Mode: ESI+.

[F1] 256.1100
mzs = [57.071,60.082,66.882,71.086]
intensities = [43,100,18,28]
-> Ion C13H19ClNO2+, likely [M+H]+ of C13H18ClNO2; structure open. Observed at 432 s.
Peaks: 57.071 = C4H9+ | 60.082 = C3H10N+ | 71.086 = C5H11+

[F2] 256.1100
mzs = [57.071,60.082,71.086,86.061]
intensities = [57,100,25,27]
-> Ion C13H19ClNO2+, likely [M+H]+ of C13H18ClNO2; structure open. Observed at 431 s.
Peaks: 57.071 = C4H9+ | 60.082 = C3H10N+ | 71.086 = C5H11+ | 86.061 = C4H8NO+

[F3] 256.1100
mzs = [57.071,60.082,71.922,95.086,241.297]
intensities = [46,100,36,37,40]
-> Ion C13H19ClNO2+, likely [M+H]+ of C13H18ClNO2; structure open. This scan alone may not settle the call. Observed at 436 s.
Peaks: 57.071 = C4H9+ | 60.082 = C3H10N+ | 95.086 = C7H11+
Possible structures for C13H18ClNO2 [M+H]+ (probability): Alaproclate, CC(N)C(=O)OC(C)(C)Cc1ccc(Cl)cc1 0.21 | not listed 0.79

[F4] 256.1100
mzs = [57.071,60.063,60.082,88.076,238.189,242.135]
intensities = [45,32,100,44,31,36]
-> Ion C13H19ClNO2+, likely [M+H]+ of C13H18ClNO2; structure open. This scan alone may not settle the call. Observed at 437 s.
Peaks: 57.071 = C4H9+ | 60.082 = C3H10N+ | 88.076 = C4H10NO+
Possible structures for C13H18ClNO2 [M+H]+ (probability): Alaproclate, CC(N)C(=O)OC(C)(C)Cc1ccc(Cl)cc1 0.21 | not listed 0.79

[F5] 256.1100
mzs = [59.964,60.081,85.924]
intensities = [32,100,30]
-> Ion C13H19ClNO2+, likely [M+H]+ of C13H18ClNO2; structure open. Observed at 438 s.
Peaks: 60.081 = C3H10N+
Possible structures for C13H18ClNO2 [M+H]+ (probability): Alaproclate, CC(N)C(=O)OC(C)(C)Cc1ccc(Cl)cc1 0.26 | not listed 0.74

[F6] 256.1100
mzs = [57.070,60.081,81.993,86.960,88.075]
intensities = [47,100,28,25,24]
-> Ion C13H19ClNO2+, likely [M+H]+ of C13H18ClNO2; structure open. This scan alone may not settle the call. Observed at 439 s.
Peaks: 57.070 = C4H9+ | 60.081 = C3H10N+ | 81.993 = C3NO2+ | 88.075 = C4H10NO+
Possible structures for C13H18ClNO2 [M+H]+ (probability): Alaproclate, CC(N)C(=O)OC(C)(C)Cc1ccc(Cl)cc1 0.21 | not listed 0.79

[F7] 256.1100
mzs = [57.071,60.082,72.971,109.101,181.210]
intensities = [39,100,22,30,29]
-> Ion C13H19ClNO2+, likely [M+H]+ of C13H18ClNO2; structure open. This scan alone may not settle the call. Observed at 439 s.
Peaks: 57.071 = C4H9+ | 60.082 = C3H10N+ | 109.101 = C8H13+
Possible structures for C13H18ClNO2 [M+H]+ (probability): Alaproclate, CC(N)C(=O)OC(C)(C)Cc1ccc(Cl)cc1 0.21 | not listed 0.79

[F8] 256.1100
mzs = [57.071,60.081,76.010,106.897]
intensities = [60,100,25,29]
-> Tentative composition C13H19ClNO2+. Observed at 442 s.
Peaks: 57.071 = C4H9+ | 60.081 = C3H10N+
Possible structures for C13H18ClNO2 [M+H]+ (probability): N-(4-chloro-2-ethoxyphenyl)-2,2-dimethylpropanamide, CCOc1cc(Cl)ccc1NC(=O)C(C)(C)C 0.24 | CC(NC(C)(C)C)C(=O)c1ccc(O)c(Cl)c1 0.03 | not listed 0.73

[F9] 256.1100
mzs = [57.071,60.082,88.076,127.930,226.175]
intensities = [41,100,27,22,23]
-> Tentative composition C13H19ClNO2+. Observed at 441 s.
Peaks: 57.071 = C4H9+ | 60.082 = C3H10N+ | 88.076 = C4H10NO+

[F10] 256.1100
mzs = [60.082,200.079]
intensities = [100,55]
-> Tentative composition C13H19ClNO2+. Observed at 438 s.
Peaks: 60.082 = C3H10N+

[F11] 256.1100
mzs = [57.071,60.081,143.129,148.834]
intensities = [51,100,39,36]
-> Tentative composition C13H19ClNO2+. Observed at 444 s.
Peaks: 57.071 = C4H9+ | 60.081 = C3H10N+

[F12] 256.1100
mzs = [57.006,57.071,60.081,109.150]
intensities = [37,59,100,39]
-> Tentative composition C13H19ClNO2+. Observed at 435 s.
Peaks: 57.071 = C4H9+ | 60.081 = C3H10N+
Possible structures for C13H18ClNO2 [M+H]+ (probability): N-(4-chloro-2-ethoxyphenyl)-2,2-dimethylpropanamide, CCOc1cc(Cl)ccc1NC(=O)C(C)(C)C 0.12 | CC(NC(C)(C)C)C(=O)c1ccc(O)c(Cl)c1 0.04 | not listed 0.84

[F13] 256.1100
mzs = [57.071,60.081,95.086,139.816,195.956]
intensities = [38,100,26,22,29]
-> Tentative composition C13H19ClNO2+. Observed at 434 s.
Peaks: 57.071 = C4H9+ | 60.081 = C3H10N+ | 95.086 = C7H11+

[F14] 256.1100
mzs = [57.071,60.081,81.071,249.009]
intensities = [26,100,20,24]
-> Tentative composition C13H19ClNO2+. This scan alone may not settle the call. Observed at 430 s.
Peaks: 57.071 = C4H9+ | 60.081 = C3H10N+ | 81.071 = C6H9+

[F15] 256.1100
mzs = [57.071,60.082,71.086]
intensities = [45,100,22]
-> Ion C13H19ClNO2+, likely [M+H]+ of C13H18ClNO2; structure open. This scan alone may not settle the call. Observed at 429 s.
Peaks: 57.071 = C4H9+ | 60.082 = C3H10N+ | 71.086 = C5H11+

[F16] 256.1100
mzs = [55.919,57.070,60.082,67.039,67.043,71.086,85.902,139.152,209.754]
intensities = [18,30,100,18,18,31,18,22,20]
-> Tentative composition C13H19ClNO2+. This scan alone may not settle the call. Observed at 429 s.
Peaks: 57.070 = C4H9+ | 60.082 = C3H10N+ | 71.086 = C5H11+

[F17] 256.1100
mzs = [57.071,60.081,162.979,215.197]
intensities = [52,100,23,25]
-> Tentative composition C13H19ClNO2+. Observed at 443 s.
Peaks: 57.071 = C4H9+ | 60.081 = C3H10N+
Possible structures for C13H18ClNO2 [M+H]+ (probability): N-(4-chloro-2-ethoxyphenyl)-2,2-dimethylpropanamide, CCOc1cc(Cl)ccc1NC(=O)C(C)(C)C 0.12 | CC(NC(C)(C)C)C(=O)c1ccc(O)c(Cl)c1 0.04 | not listed 0.84

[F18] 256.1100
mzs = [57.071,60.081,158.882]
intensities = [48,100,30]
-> Ion C13H19ClNO2+, likely [M+H]+ of C13H18ClNO2; structure open. This scan alone may not settle the call. Observed at 441 s.
Peaks: 57.071 = C4H9+ | 60.081 = C3H10N+
Possible structures for C13H18ClNO2 [M+H]+ (probability): Alaproclate, CC(N)C(=O)OC(C)(C)Cc1ccc(Cl)cc1 0.21 | not listed 0.79

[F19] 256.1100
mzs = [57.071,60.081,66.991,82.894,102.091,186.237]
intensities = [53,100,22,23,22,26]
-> Ion C13H19ClNO2+, likely [M+H]+ of C13H18ClNO2; structure open. This scan alone may not settle the call. Observed at 433 s.
Peaks: 57.071 = C4H9+ | 60.081 = C3H10N+ | 102.091 = C5H12NO+

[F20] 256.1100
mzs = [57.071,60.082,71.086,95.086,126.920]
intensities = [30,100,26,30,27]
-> Ion C13H19ClNO2+, likely [M+H]+ of C13H18ClNO2; structure open. This scan alone may not settle the call. Observed at 431 s.
Peaks: 57.071 = C4H9+ | 60.082 = C3H10N+ | 71.086 = C5H11+ | 95.086 = C7H11+

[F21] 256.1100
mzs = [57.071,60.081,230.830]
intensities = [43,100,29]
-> Ion C13H19ClNO2+, likely [M+H]+ of C13H18ClNO2; structure open. This scan alone may not settle the call. Observed at 433 s.
Peaks: 57.071 = C4H9+ | 60.081 = C3H10N+

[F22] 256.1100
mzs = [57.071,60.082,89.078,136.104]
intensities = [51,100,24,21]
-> Ion C13H19ClNO2+, likely [M+H]+ of C13H18ClNO2; structure open. This scan alone may not settle the call. Observed at 436 s.
Peaks: 57.071 = C4H9+ | 60.082 = C3H10N+
Possible structures for C13H18ClNO2 [M+H]+ (probability): Alaproclate, CC(N)C(=O)OC(C)(C)Cc1ccc(Cl)cc1 0.21 | not listed 0.79

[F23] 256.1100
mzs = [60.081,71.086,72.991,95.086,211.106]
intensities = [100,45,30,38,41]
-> Ion C13H19ClNO2+, likely [M+H]+ of C13H18ClNO2; structure open. This scan alone may not settle the call. Observed at 440 s.
Peaks: 60.081 = C3H10N+ | 71.086 = C5H11+ | 95.086 = C7H11+
Possible structures for C13H18ClNO2 [M+H]+ (probability): Alaproclate, CC(N)C(=O)OC(C)(C)Cc1ccc(Cl)cc1 0.21 | not listed 0.79

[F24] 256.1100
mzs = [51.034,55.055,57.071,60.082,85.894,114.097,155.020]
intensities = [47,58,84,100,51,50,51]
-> Ion C13H19ClNO2+, likely [M+H]+ of C13H18ClNO2; structure open. Observed at 443 s.
Peaks: 55.055 = C4H7+ | 57.071 = C4H9+ | 60.082 = C3H10N+

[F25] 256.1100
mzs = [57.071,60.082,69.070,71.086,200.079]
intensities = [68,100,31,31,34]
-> Ion C13H19ClNO2+, likely [M+H]+ of C13H18ClNO2; structure open. Observed at 434 s.
Peaks: 57.071 = C4H9+ | 60.082 = C3H10N+ | 69.070 = C5H9+ | 71.086 = C5H11+

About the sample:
Source given for the study: chemicals
MS platform: Q Exactive Plus
Preparation in this study: Compound spotted (50 uL, 10 uM), swabbed, extracted immediately in 50% ethanol; LC-MS on Q Exactive Plus, positive mode.
Method: positive mode, Q Exactive Plus
Extract: 50% ethanol
Material: skin swab extract
Setting: one swab
Treatment: carnitine spot, 10 uM
Title: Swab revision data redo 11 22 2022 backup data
